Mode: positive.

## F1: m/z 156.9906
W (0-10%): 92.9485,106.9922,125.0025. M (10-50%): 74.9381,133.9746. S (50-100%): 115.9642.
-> Reads as inorganic or metal-containing ion. Estimated probability 0.80. Retention time: 394 s.

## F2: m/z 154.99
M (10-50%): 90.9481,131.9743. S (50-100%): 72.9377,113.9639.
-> Reads as inorganic or metal-containing ion. Estimated probability 0.80. Retention time: 394 s.

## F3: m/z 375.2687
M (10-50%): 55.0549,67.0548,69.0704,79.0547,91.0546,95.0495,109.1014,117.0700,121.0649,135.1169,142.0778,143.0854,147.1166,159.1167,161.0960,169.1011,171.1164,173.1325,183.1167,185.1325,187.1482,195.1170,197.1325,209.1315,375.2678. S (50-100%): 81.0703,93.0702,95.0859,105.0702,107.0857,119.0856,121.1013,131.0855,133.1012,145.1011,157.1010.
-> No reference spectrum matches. No formula scored well. Small ions: 173.1325 C13H17+, 169.1011 C13H13+, 161.0960 C11H13O+, 159.1167 C12H15+, 157.1010 C12H13+, 145.1011 C11H13+, 143.0854 C11H11+, 135.1169 C10H15+, 131.0855 C10H11+, 121.0649 C8H9O+, 119.0856 C9H11+, 117.0700 C9H9+, 109.1014 C8H13+, 107.0857 C8H11+, 105.0702 C8H9+, 95.0859 C7H11+, 95.0495 C6H7O+, 93.0702 C7H9+, 91.0546 C7H7+, 81.0703 C6H9+, 79.0547 C6H7+, 69.0704 C5H9+, 67.0548 C5H7+. Commonly read as 91.0546 (benzyl or tropylium), though other structures fit. Retention time: 394 s.

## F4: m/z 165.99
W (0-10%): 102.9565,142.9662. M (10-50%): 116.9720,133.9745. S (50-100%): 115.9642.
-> Reads as inorganic or metal-containing ion. Estimated probability 0.80. Retention time: 395 s.

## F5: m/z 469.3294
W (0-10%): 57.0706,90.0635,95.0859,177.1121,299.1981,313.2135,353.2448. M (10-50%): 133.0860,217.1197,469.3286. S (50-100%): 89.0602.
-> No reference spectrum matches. No formula scored well. Small ions: 95.0859 C7H11+, 89.0602 C4H9O2+. Commonly read as 89.0602 (polyethylene glycol unit), though other structures fit. Retention time: 396 s.

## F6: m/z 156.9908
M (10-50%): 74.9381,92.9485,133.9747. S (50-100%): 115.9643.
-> Reads as inorganic or metal-containing ion. Estimated probability 0.80. Retention time: 398 s.

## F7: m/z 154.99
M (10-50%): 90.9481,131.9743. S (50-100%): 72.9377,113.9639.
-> Reads as inorganic or metal-containing ion. Estimated probability 0.80. Retention time: 398 s.

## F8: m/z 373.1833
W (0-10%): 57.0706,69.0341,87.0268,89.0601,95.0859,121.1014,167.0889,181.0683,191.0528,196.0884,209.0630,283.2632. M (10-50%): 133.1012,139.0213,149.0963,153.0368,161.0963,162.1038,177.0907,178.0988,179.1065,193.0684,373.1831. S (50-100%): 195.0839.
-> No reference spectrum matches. No formula scored well. Small ions: 149.0963 C10H13O+, 89.0601 C4H9O2+, 69.0341 C4H5O+. Retention time: 398 s.

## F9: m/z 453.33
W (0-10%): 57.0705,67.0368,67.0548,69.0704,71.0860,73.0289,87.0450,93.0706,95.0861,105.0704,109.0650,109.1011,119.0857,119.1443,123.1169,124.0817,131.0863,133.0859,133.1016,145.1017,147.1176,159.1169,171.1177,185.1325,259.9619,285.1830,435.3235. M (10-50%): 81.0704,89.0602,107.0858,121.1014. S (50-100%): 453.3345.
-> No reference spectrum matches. No formula scored well. Small ions: 171.1177 C13H15+, 159.1169 C12H15+, 147.1176 C11H15+, 145.1017 C11H13+, 123.1169 C9H15+, 119.0857 C9H11+, 109.1011 C8H13+, 109.0650 C7H9O+, 107.0858 C8H11+, 105.0704 C8H9+, 95.0861 C7H11+, 89.0602 C4H9O2+, 81.0704 C6H9+, 73.0289 C3H5O2+, 71.0860 C5H11+, 69.0704 C5H9+, 67.0548 C5H7+, 57.0705 C4H9+. Commonly read as 89.0602 (polyethylene glycol unit), though other structures fit. Retention time: 398 s.

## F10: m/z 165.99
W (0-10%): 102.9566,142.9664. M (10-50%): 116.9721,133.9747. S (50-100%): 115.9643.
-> Reads as inorganic or metal-containing ion. Estimated probability 0.80. Retention time: 399 s.

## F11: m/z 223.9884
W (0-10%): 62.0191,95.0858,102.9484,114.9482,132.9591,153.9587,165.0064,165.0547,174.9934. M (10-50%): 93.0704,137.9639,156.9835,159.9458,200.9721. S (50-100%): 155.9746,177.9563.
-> Reads as inorganic or metal-containing ion. Estimated probability 0.80. Retention time: 399 s.

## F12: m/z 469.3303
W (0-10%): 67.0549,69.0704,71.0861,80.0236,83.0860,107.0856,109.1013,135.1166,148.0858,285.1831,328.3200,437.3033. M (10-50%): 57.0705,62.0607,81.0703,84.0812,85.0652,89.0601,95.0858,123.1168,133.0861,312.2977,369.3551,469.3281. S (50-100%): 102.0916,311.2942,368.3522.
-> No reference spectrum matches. No formula scored well. Small ions: 123.1168 C9H15+, 109.1013 C8H13+, 102.0916 C5H12NO+, 95.0858 C7H11+, 89.0601 C4H9O2+, 85.0652 C5H9O+, 84.0812 C5H10N+, 83.0860 C6H11+, 81.0703 C6H9+, 71.0861 C5H11+, 69.0704 C5H9+, 57.0705 C4H9+. Commonly read as 89.0601 (polyethylene glycol unit), though other structures fit. Retention time: 400 s.

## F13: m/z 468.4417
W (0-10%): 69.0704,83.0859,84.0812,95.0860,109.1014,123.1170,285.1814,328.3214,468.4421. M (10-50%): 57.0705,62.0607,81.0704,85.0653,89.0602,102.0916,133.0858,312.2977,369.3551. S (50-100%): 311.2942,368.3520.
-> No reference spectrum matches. No formula scored well. Small ions: 123.1170 C9H15+, 102.0916 C5H12NO+, 95.0860 C7H11+, 89.0602 C4H9O2+, 85.0653 C5H9O+, 84.0812 C5H10N+, 81.0704 C6H9+. Commonly read as 89.0602 (polyethylene glycol unit), though other structures fit. Retention time: 400 s.

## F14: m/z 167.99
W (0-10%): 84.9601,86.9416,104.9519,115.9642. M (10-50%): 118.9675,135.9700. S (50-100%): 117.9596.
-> Reads as inorganic or metal-containing ion. Estimated probability 0.80. Retention time: 401 s.

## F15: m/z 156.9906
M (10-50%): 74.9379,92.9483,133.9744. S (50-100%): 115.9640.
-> Reads as inorganic or metal-containing ion. Estimated probability 0.80. Retention time: 401 s.

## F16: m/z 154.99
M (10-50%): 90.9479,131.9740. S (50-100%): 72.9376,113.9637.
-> Reads as inorganic or metal-containing ion. Estimated probability 0.80. Retention time: 401 s.

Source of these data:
Species: Euphorbiaceae
MS platform: Q-Exactive Plus
Preparation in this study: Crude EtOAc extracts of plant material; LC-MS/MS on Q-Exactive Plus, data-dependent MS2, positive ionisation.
Sample: method: Q-Exactive Plus, ddMS2, positive mode; setting: New Caledonia; material: plant crude extract; extract: ethyl acetate
Dataset: New Caledonian Euphorbiaceae part2
MassIVE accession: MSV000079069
